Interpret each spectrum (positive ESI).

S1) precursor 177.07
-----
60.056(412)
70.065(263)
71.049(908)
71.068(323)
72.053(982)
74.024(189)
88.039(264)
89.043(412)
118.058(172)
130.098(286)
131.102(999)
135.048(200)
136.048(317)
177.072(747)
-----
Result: The ion is C5H10N3O4+. The selected precursor is its M+1 isotope peak. Elutes at 12.7 min.

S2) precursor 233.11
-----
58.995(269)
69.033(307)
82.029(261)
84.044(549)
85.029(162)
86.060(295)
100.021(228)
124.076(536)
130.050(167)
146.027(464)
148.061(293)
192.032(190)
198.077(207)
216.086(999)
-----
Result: No confident match or formula. Elutes at 12.8 min.

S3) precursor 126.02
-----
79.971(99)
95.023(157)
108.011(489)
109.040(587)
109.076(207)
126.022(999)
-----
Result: No annotation. Elutes at 12.7 min.

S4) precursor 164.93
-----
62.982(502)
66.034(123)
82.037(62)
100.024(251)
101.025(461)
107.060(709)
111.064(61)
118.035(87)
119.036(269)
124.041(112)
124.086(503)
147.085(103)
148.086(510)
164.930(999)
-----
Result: Unassigned. Elutes at 12.7 min.

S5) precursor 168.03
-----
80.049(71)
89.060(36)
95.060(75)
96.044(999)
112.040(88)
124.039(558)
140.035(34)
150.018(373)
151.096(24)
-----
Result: By mass alone: 150.018 C7H4NO3+, 124.039 C6H6NO2+, 112.040 C5H6NO2+, 96.044 C5H6NO+, 80.049 C5H6N+. Elutes at 12.7 min.

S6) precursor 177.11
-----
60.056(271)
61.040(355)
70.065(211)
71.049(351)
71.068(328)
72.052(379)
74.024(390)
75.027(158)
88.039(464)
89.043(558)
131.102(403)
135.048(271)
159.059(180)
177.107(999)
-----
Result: By mass alone: 70.065 C4H8N+. Possible markers: 70.065 (proline immonium). Elutes at 12.7 min.

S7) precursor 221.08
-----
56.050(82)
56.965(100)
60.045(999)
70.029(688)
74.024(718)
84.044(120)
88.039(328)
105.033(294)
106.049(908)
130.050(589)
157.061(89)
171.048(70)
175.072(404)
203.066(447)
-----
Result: By mass alone: 88.039 C3H6NO2+, 84.044 C4H6NO+, 74.024 C2H4NO2+, 70.029 C3H4NO+, 60.045 C2H6NO+, 56.050 C3H6N+. Elutes at 12.7 min.

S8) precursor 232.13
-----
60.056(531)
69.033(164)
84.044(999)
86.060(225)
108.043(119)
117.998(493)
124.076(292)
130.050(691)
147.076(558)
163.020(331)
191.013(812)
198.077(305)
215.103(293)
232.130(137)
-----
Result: By mass alone: 147.076 C5H11N2O3+, 130.050 C5H8NO3+, 124.076 C7H10NO+, 86.060 C4H8NO+, 84.044 C4H6NO+, 69.033 C4H5O+. Possible markers: 84.044 (glutamate or glutamine fragment). Elutes at 12.7 min.

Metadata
Sample origin: Homo sapiens
MS platform: Q Exactive
Material: urine
Method: pHILIC, Q Exactive, positive mode MS/MS
Extract: chloroform/methanol/water (1:3:1)
Clinical group: resistant hypertension patients
Smoking: Smoker
Project: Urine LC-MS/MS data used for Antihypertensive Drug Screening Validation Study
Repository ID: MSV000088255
